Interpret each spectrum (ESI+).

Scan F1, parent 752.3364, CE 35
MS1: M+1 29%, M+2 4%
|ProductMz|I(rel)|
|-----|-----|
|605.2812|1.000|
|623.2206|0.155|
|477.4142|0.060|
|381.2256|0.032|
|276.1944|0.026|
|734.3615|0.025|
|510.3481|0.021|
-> Formula candidates: C30H60NO16P2+ 0.32. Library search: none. Eluted at 3945 s.

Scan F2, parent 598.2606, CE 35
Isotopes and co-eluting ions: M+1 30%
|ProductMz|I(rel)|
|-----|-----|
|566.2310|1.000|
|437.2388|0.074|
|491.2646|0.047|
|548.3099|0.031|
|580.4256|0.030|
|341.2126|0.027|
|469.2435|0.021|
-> Formula candidates: C34H39F3NO3S+ 0.21. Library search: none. Eluted at 3904 s.

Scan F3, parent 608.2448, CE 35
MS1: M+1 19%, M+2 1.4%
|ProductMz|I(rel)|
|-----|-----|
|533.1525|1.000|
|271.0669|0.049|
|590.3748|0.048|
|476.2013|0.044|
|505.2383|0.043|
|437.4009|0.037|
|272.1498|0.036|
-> Formula candidates: C28H38N3O12+ 0.26. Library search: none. Eluted at 3894 s.

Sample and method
Listed for the study as a whole: Petroselinum crispum, blank sample
Instrument: LTQ-FT (Thermo Fisher Scientific)
Run details: cultivar: Paramount; treatment: cultivation shelf grown, 34S labeled; tissue: root
Dataset: LC-MS analysis of parsley
Accession: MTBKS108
